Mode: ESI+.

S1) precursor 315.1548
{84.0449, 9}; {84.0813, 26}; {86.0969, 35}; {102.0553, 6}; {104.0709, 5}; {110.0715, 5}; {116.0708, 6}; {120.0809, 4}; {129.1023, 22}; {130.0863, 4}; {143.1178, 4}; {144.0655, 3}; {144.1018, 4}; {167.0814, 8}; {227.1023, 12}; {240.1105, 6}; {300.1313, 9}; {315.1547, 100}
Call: Best ion formula, uncertain: C14H23N2O6+. RT = 168 s.
Peak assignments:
84.0449 C4H6NO+
84.0813 C5H10N+
86.0969 C5H12N+
102.0553 C4H8NO2+
104.0709 C4H10NO2+
116.0708 C5H10NO2+
129.1023 C6H13N2O+
130.0863 C6H12NO2+
143.1178 C7H15N2O+
144.0655 C6H10NO3+
144.1018 C7H14NO2+
167.0814 C8H11N2O2+
227.1023 C10H15N2O4+
240.1105 C11H16N2O4+•
300.1313 C13H20N2O6+•
315.1547 precursor

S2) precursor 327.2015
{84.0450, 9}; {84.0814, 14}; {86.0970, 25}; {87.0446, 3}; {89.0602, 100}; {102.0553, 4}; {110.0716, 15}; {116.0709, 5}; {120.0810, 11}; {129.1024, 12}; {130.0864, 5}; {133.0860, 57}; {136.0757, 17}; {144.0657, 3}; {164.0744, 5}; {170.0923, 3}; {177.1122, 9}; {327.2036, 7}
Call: Low-mass fragments fit 136.0757 C8H10NO+, 133.0860 C6H13O3+, 129.1024 C6H13N2O+, 116.0709 C5H10NO2+, 110.0716 C5H8N3+, 89.0602 C4H9O2+, 86.0970 C5H12N+, 84.0814 C5H10N+, 84.0450 C4H6NO+. Often a marker: 136.0757 (tyrosine immonium), 133.0860 (polyethylene glycol unit), 89.0602 (polyethylene glycol unit); isomers are possible. RT = 193 s

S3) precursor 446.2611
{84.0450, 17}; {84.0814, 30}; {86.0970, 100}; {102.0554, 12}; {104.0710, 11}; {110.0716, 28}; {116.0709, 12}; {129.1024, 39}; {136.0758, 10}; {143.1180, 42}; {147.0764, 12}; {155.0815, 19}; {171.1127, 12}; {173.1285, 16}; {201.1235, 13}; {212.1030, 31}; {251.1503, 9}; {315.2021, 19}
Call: Best ion formula, uncertain: C19H36N5O7+. The call may need more than this one scan. RT = 180 s.
Peak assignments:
84.0450 C4H6NO+
84.0814 C5H10N+
86.0970 C5H12N+
102.0554 C4H8NO2+
104.0710 C4H10NO2+
110.0716 C5H8N3+
116.0709 C5H10NO2+
129.1024 C6H13N2O+
136.0758 C8H10NO+
143.1180 C7H15N2O+
147.0764 C5H11N2O3+
155.0815 C7H11N2O2+
171.1127 C8H15N2O2+
173.1285 C8H17N2O2+
201.1235 C9H17N2O3+
212.1030 C9H14N3O3+
251.1503 C12H19N4O2+

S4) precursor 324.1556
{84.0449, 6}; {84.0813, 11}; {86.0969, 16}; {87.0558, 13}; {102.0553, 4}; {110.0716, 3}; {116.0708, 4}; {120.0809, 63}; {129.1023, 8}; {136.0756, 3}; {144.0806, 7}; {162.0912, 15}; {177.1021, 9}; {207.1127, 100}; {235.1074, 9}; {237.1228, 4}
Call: [M+H]+ of C15H21N3O5; a weak lead is Ser-Phe-Ala, CC(NC(=O)C(Cc1ccccc1)NC(=O)C(N)CO)C(=O)O or something close to it. Class: Polypeptides. RT = 178 s.
Chance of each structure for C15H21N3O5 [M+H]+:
38% Ser-Phe-Ala, CC(NC(=O)C(Cc1ccccc1)NC(=O)C(N)CO)C(=O)O
62% not listed
Peak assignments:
84.0449 C4H6NO+
84.0813 C5H10N+
86.0969 C5H12N+
87.0558 C3H7N2O+
102.0553 C4H8NO2+
129.1023 C6H13N2O+
144.0806 C10H10N+
162.0912 C10H12NO+
177.1021 C10H13N2O+
207.1127 C11H15N2O2+
235.1074 C12H15N2O3+
237.1228 C12H17N2O3+

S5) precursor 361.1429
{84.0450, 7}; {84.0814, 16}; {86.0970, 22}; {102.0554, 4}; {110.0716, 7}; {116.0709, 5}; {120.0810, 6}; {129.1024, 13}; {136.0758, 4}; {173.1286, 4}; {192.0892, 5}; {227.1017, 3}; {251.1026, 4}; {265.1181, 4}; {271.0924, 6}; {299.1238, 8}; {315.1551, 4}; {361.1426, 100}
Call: Formula candidates: C15H25N2O6S+, score 0.55. If right, neutral C15H24N2O6S, [M+H]+. If C15H25N2O6S+: peaks explained: 315.1551 C14H23N2O6+, 299.1238 C13H19N2O6+, 271.0924 C11H15N2O6+, 265.1181 C13H17N2O4+, 251.1026 C12H15N2O4+, 173.1286 C8H17N2O2+, 136.0758 C8H10NO+, 129.1024 C6H13N2O+, 116.0709 C5H10NO2+, 102.0554 C4H8NO2+, 86.0970 C5H12N+, 84.0814 C5H10N+, 84.0450 C4H6NO+. RT = 160 s

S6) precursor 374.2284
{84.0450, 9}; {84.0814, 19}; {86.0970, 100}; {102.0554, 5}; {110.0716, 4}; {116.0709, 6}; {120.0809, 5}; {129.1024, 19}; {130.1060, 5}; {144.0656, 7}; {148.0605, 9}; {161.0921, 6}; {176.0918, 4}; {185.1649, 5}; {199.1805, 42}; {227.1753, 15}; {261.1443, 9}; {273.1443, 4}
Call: [M+H]+ of C17H31N3O6; a weak lead is Ile-Ile-Glu, CCC(C)C(N)C(=O)NC(C(=O)NC(CCC(=O)O)C(=O)O)C(C)CC or something close to it. RT = 159 s.
Chance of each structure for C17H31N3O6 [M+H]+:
16% Ile-Ile-Glu, CCC(C)C(N)C(=O)NC(C(=O)NC(CCC(=O)O)C(=O)O)C(C)CC
10% Leu-Leu-Glu, CC(C)CC(N)C(=O)NC(CC(C)C)C(=O)NC(CCC(=O)O)C(=O)O
7% Ile-Leu-Glu, CCC(C)C(N)C(=O)NC(CC(C)C)C(=O)NC(CCC(=O)O)C(=O)O
5% Leu-Ile-Glu, CCC(C)C(NC(=O)C(N)CC(C)C)C(=O)NC(CCC(=O)O)C(=O)O
62% not listed
Peak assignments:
84.0450 C4H6NO+
84.0814 C5H10N+
86.0970 C5H12N+
102.0554 C4H8NO2+
110.0716 C5H8N3+
116.0709 C5H10NO2+
129.1024 C6H13N2O+
144.0656 C6H10NO3+
148.0605 C5H10NO4+
161.0921 C6H13N2O3+
185.1649 C10H21N2O+
199.1805 C11H23N2O+
227.1753 C12H23N2O2+
261.1443 C11H21N2O5+
273.1443 C12H21N2O5+

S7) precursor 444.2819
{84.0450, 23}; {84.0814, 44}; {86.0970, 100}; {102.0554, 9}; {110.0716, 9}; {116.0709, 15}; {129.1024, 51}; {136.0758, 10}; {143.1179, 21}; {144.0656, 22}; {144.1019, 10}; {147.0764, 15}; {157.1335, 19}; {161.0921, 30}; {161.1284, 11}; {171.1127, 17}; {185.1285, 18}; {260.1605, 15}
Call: Best ion formula, uncertain: C20H38N5O6+. RT = 193 s.
Peak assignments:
84.0450 C4H6NO+
84.0814 C5H10N+
86.0970 C5H12N+
102.0554 C4H8NO2+
110.0716 C5H8N3+
116.0709 C5H10NO2+
129.1024 C6H13N2O+
136.0758 C8H10NO+
143.1179 C7H15N2O+
144.0656 C6H10NO3+
144.1019 C7H14NO2+
147.0764 C5H11N2O3+
157.1335 C8H17N2O+
161.0921 C6H13N2O3+
161.1284 C7H17N2O2+
171.1127 C8H15N2O2+
185.1285 C9H17N2O2+
260.1605 C11H22N3O4+

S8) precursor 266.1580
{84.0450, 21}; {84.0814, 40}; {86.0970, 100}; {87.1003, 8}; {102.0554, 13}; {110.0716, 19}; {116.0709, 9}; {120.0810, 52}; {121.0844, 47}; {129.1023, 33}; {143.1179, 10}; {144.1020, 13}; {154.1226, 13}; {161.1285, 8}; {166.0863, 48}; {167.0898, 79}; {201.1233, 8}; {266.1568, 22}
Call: Best ion formula, uncertain: C14H21N2O3+. The selected precursor is its M+1 isotope peak. RT = 184 s

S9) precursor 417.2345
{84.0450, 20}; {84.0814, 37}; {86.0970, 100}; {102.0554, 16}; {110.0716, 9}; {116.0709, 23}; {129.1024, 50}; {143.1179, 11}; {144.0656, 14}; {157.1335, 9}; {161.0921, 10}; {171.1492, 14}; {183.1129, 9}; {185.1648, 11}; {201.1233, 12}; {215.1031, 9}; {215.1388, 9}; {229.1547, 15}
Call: Best ion formula, uncertain: C18H33N4O7+. RT = 160 s.
Peak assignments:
84.0450 C4H6NO+
84.0814 C5H10N+
86.0970 C5H12N+
102.0554 C4H8NO2+
110.0716 C5H8N3+
116.0709 C5H10NO2+
129.1024 C6H13N2O+
143.1179 C7H15N2O+
144.0656 C6H10NO3+
157.1335 C8H17N2O+
161.0921 C6H13N2O3+
171.1492 C9H19N2O+
183.1129 C9H15N2O2+
185.1648 C10H21N2O+
201.1233 C9H17N2O3+
215.1031 C9H15N2O4+
215.1388 C10H19N2O3+
229.1547 C11H21N2O3+

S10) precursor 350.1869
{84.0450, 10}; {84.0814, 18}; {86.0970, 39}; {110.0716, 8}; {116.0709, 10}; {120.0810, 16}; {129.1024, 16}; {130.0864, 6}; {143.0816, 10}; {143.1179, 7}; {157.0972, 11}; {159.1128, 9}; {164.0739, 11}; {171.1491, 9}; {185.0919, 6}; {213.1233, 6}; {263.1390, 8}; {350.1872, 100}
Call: Low-mass fragments fit 171.1491 C9H19N2O+, 159.1128 C7H15N2O2+, 157.0972 C7H13N2O2+, 143.1179 C7H15N2O+, 143.0816 C6H11N2O2+, 130.0864 C6H12NO2+, 129.1024 C6H13N2O+, 116.0709 C5H10NO2+, 110.0716 C5H8N3+, 86.0970 C5H12N+, 84.0814 C5H10N+, 84.0450 C4H6NO+. Often a marker: 110.0716 (histidine immonium), 86.0970 (leucine or isoleucine immonium), 84.0814 (lysine or pipecolate immonium); isomers are possible. RT = 194 s

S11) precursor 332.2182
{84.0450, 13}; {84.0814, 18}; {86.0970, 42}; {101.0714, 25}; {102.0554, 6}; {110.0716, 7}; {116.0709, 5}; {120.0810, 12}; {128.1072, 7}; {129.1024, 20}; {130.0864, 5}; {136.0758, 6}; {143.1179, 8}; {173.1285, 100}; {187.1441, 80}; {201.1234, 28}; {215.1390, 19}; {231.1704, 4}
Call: Ion C15H30N3O5+, likely [M+H]+ of C15H29N3O5; structure open. RT = 183 s.
Chance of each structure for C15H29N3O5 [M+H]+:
20% Thr-Val-Leu, CC(C)CC(NC(=O)C(NC(=O)C(N)C(C)O)C(C)C)C(=O)O
14% Thr-Val-Ile, CCC(C)C(NC(=O)C(NC(=O)C(N)C(C)O)C(C)C)C(=O)O
66% not listed
Peak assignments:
84.0450 C4H6NO+
84.0814 C5H10N+
86.0970 C5H12N+
101.0714 C4H9N2O+
102.0554 C4H8NO2+
110.0716 C5H8N3+
116.0709 C5H10NO2+
128.1072 C7H14NO+
129.1024 C6H13N2O+
130.0864 C6H12NO2+
136.0758 C8H10NO+
143.1179 C7H15N2O+
173.1285 C8H17N2O2+
187.1441 C9H19N2O2+
201.1234 C9H17N2O3+
215.1390 C10H19N2O3+
231.1704 C11H23N2O3+

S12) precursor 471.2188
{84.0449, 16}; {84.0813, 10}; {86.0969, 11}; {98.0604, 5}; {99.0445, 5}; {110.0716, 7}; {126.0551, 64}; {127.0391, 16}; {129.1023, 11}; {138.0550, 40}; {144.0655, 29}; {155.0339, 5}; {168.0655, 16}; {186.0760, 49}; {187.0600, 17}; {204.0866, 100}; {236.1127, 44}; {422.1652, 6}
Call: Best ion formula, uncertain: C18H35N2O12+. RT = 166 s.
Peak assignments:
84.0449 C4H6NO+
84.0813 C5H10N+
86.0969 C5H12N+
98.0604 C5H8NO+
99.0445 C5H7O2+
126.0551 C6H8NO2+
127.0391 C6H7O3+
129.1023 C6H13N2O+
138.0550 C7H8NO2+
144.0655 C6H10NO3+
155.0339 C7H7O4+
168.0655 C8H10NO3+
186.0760 C8H12NO4+
187.0600 C8H11O5+
204.0866 C8H14NO5+
236.1127 C9H18NO6+
422.1652 C17H28NO11+

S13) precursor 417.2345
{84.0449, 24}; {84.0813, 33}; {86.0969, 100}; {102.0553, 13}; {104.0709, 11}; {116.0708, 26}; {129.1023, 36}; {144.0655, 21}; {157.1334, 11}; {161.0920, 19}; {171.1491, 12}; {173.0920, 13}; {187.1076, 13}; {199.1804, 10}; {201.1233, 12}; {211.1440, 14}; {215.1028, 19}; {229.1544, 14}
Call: Best ion formula, uncertain: C18H33N4O7+. RT = 182 s.
Peak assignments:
84.0449 C4H6NO+
84.0813 C5H10N+
86.0969 C5H12N+
102.0553 C4H8NO2+
104.0709 C4H10NO2+
116.0708 C5H10NO2+
129.1023 C6H13N2O+
144.0655 C6H10NO3+
157.1334 C8H17N2O+
161.0920 C6H13N2O3+
171.1491 C9H19N2O+
173.0920 C7H13N2O3+
187.1076 C8H15N2O3+
199.1804 C11H23N2O+
201.1233 C9H17N2O3+
211.1440 C11H19N2O2+
215.1028 C9H15N2O4+
229.1544 C11H21N2O3+

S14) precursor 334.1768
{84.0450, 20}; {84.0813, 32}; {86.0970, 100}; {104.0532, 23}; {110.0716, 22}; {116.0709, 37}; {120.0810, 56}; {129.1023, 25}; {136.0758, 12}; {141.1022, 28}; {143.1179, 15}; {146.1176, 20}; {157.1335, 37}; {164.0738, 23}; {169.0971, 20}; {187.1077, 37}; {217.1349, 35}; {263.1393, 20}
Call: Best ion formula, uncertain: C17H24N3O4+. RT = 195 s.
Chance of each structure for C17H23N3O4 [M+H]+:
11% Ala-Phe-Pro, CC(N)C(=O)NC(Cc1ccccc1)C(=O)N1CCCC1C(=O)O
4% Phe-Ala-Pro, CC(NC(=O)C(N)Cc1ccccc1)C(=O)N1CCCC1C(=O)O
85% not listed
Peak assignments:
84.0450 C4H6NO+
84.0813 C5H10N+
86.0970 C5H12N+
110.0716 C5H8N3+
116.0709 C5H10NO2+
129.1023 C6H13N2O+
136.0758 C8H10NO+
141.1022 C7H13N2O+
143.1179 C7H15N2O+
146.1176 C7H16NO2+
157.1335 C8H17N2O+
169.0971 C8H13N2O2+
187.1077 C8H15N2O3+
263.1393 C14H19N2O3+

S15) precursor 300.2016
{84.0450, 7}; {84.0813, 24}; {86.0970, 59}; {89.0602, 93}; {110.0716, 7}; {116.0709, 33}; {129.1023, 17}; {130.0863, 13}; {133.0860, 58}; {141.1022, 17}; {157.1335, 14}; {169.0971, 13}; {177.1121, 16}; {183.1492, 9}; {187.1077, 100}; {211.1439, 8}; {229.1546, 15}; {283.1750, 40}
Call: The ion is C12H30NO7+. RT = 159 s.
Peak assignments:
89.0602 C4H9O2+
133.0860 C6H13O3+
283.1750 C12H27O7+

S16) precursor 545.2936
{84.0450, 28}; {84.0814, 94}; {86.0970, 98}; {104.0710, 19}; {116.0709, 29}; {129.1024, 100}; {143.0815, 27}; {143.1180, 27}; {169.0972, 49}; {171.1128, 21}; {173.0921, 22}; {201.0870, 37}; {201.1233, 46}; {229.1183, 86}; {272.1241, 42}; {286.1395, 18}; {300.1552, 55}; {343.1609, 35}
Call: Low-mass fragments fit 173.0921 C7H13N2O3+, 171.1128 C8H15N2O2+, 169.0972 C8H13N2O2+, 143.1180 C7H15N2O+, 143.0815 C6H11N2O2+, 129.1024 C6H13N2O+, 116.0709 C5H10NO2+, 104.0710 C4H10NO2+, 86.0970 C5H12N+, 84.0814 C5H10N+, 84.0450 C4H6NO+. Often a marker: 86.0970 (leucine or isoleucine immonium), 84.0814 (lysine or pipecolate immonium), 84.0450 (glutamate or glutamine fragment); isomers are possible. RT = 171 s

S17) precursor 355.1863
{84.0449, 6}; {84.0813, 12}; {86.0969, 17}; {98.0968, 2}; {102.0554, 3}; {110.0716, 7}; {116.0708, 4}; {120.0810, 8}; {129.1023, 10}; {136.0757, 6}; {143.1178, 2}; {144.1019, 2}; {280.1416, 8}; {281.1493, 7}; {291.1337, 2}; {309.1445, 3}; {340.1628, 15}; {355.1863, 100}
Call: Losses from the precursor: C2H6O to 309.1445. Formula candidates: C17H27N2O6+, score 0.67. If C17H27N2O6+: assigned ions: 309.1445 C15H21N2O5+, 291.1337 C15H19N2O4+, 281.1493 C14H21N2O4+, 144.1019 C7H14NO2+, 143.1178 C7H15N2O+, 136.0757 C8H10NO+, 129.1023 C6H13N2O+, 116.0708 C5H10NO2+, 102.0554 C4H8NO2+, 98.0968 C6H12N+, 86.0969 C5H12N+, 84.0813 C5H10N+, 84.0449 C4H6NO+. RT = 189 s

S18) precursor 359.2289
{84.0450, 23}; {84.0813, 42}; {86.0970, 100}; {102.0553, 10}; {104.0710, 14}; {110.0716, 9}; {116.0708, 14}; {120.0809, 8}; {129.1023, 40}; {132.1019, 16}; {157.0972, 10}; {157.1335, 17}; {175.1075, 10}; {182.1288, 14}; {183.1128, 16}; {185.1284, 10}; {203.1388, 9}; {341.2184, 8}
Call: Ion C16H31N4O5+, likely [M+H]+ of C16H30N4O5; structure open. RT = 173 s.
Peak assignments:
84.0450 C4H6NO+
84.0813 C5H10N+
86.0970 C5H12N+
102.0553 C4H8NO2+
104.0710 C4H10NO2+
110.0716 C5H8N3+
116.0708 C5H10NO2+
129.1023 C6H13N2O+
132.1019 C6H14NO2+
157.0972 C7H13N2O2+
157.1335 C8H17N2O+
175.1075 C7H15N2O3+
182.1288 C9H16N3O+
183.1128 C9H15N2O2+
185.1284 C9H17N2O2+
203.1388 C9H19N2O3+
341.2184 C16H29N4O4+

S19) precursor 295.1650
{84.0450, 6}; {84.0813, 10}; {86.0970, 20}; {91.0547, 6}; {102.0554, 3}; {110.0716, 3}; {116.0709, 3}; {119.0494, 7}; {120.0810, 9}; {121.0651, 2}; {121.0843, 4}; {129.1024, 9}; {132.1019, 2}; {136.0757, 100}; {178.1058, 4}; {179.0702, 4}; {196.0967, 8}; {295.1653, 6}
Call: Likely H-Tyr-Ile-OH, CCC(C)C(NC(=O)C(N)Cc1ccc(O)cc1)C(=O)O or a close isomer (C15H22N2O4, [M+H]+). Class: Carboxylic acids and derivatives. RT = 175 s.
Chance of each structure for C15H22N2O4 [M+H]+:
16% H-Tyr-Ile-OH, CCC(C)C(NC(=O)C(N)Cc1ccc(O)cc1)C(=O)O
9% H-Tyr-Leu-OH, CC(C)CC(NC(=O)C(N)Cc1ccc(O)cc1)C(=O)O
75% not listed
Peak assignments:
84.0450 C4H6NO+
84.0813 C5H10N+
86.0970 C5H12N+
91.0547 C7H7+
119.0494 C8H7O+
129.1024 C6H13N2O+
136.0757 C8H10NO+
179.0702 C10H11O3+
196.0967 C10H14NO3+
295.1653 precursor

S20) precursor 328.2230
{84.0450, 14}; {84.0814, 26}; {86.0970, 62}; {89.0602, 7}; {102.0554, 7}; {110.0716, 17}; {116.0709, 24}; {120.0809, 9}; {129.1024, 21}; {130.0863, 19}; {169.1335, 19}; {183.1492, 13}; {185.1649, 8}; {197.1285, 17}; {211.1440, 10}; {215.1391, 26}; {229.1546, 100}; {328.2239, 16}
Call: [M+H]+ of C16H29N3O4; a weak lead is Ile-Pro-Val, CCC(C)C(N)C(=O)N1CCCC1C(=O)NC(C(=O)O)C(C)C or something close to it. RT = 190 s.
Chance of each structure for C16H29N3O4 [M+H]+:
24% CCC(C)C(NC(=O)C1CCCN1C(=O)C(N)C(C)C)C(=O)O
17% Diprotin B, CC(C)CC(NC(=O)C1CCCN1C(=O)C(N)C(C)C)C(=O)O
7% Ile-Pro-Val, CCC(C)C(N)C(=O)N1CCCC1C(=O)NC(C(=O)O)C(C)C
52% not listed
Peak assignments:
84.0450 C4H6NO+
84.0814 C5H10N+
86.0970 C5H12N+
102.0554 C4H8NO2+
110.0716 C5H8N3+
116.0709 C5H10NO2+
129.1024 C6H13N2O+
130.0863 C6H12NO2+
169.1335 C9H17N2O+
183.1492 C10H19N2O+
185.1649 C10H21N2O+
197.1285 C10H17N2O2+
211.1440 C11H19N2O2+
215.1391 C10H19N2O3+
229.1546 C11H21N2O3+
328.2239 precursor

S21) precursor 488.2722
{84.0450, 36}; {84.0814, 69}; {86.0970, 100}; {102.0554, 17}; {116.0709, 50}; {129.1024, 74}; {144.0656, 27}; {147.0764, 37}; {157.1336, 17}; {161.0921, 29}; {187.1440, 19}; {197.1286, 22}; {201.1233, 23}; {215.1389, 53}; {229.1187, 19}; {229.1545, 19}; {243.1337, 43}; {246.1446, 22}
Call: Best ion formula, uncertain: C21H38N5O8+. This scan alone may not settle the call. RT = 174 s.
Peak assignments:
84.0450 C4H6NO+
84.0814 C5H10N+
86.0970 C5H12N+
102.0554 C4H8NO2+
116.0709 C5H10NO2+
129.1024 C6H13N2O+
144.0656 C6H10NO3+
147.0764 C5H11N2O3+
157.1336 C8H17N2O+
161.0921 C6H13N2O3+
187.1440 C9H19N2O2+
197.1286 C10H17N2O2+
201.1233 C9H17N2O3+
215.1389 C10H19N2O3+
229.1187 C10H17N2O4+
229.1545 C11H21N2O3+
243.1337 C11H19N2O4+
246.1446 C10H20N3O4+

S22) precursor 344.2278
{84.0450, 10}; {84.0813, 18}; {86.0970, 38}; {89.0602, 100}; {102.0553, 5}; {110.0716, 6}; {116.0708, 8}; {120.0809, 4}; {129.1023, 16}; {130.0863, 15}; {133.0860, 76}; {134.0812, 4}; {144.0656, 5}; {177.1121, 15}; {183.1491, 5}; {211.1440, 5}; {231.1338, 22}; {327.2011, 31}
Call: Best ion formula, uncertain: C14H34NO8+. RT = 188 s.
Peak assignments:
89.0602 C4H9O2+
133.0860 C6H13O3+
177.1121 C8H17O4+
327.2011 C14H31O8+

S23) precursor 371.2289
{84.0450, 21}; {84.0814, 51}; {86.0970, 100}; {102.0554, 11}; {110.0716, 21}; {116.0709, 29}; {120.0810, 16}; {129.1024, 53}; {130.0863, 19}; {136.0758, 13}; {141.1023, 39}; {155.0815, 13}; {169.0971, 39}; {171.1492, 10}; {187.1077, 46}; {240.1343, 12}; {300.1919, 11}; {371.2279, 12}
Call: Best ion formula, uncertain: C17H31N4O5+. RT = 190 s.
Peak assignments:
84.0450 C4H6NO+
84.0814 C5H10N+
86.0970 C5H12N+
102.0554 C4H8NO2+
110.0716 C5H8N3+
116.0709 C5H10NO2+
129.1024 C6H13N2O+
130.0863 C6H12NO2+
136.0758 C8H10NO+
141.1023 C7H13N2O+
155.0815 C7H11N2O2+
169.0971 C8H13N2O2+
171.1492 C9H19N2O+
187.1077 C8H15N2O3+
240.1343 C11H18N3O3+
300.1919 C14H26N3O4+
371.2279 precursor

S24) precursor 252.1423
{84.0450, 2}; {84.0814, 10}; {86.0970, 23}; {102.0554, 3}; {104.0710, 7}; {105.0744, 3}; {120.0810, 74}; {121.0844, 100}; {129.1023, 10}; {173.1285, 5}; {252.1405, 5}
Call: Best ion formula, uncertain: C13H19N2O3+. The selected precursor is its M+1 isotope peak. RT = 192 s

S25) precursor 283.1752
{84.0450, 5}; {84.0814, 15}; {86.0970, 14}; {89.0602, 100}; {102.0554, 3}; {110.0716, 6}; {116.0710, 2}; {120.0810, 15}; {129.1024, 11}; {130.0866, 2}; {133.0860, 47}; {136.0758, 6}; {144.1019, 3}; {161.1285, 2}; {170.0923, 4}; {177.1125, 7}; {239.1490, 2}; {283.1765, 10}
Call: Low-mass fragments fit 136.0758 C8H10NO+, 133.0860 C6H13O3+, 129.1024 C6H13N2O+, 110.0716 C5H8N3+, 89.0602 C4H9O2+, 86.0970 C5H12N+, 84.0814 C5H10N+, 84.0450 C4H6NO+. Often a marker: 133.0860 (polyethylene glycol unit), 89.0602 (polyethylene glycol unit); isomers are possible. RT = 171 s

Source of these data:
Organism listed for the study: Lingulodinium
MS platform: Q Exactive
Material: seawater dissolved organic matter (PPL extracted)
Method: positive mode
Setting: coastal pier, red tide bloom
Data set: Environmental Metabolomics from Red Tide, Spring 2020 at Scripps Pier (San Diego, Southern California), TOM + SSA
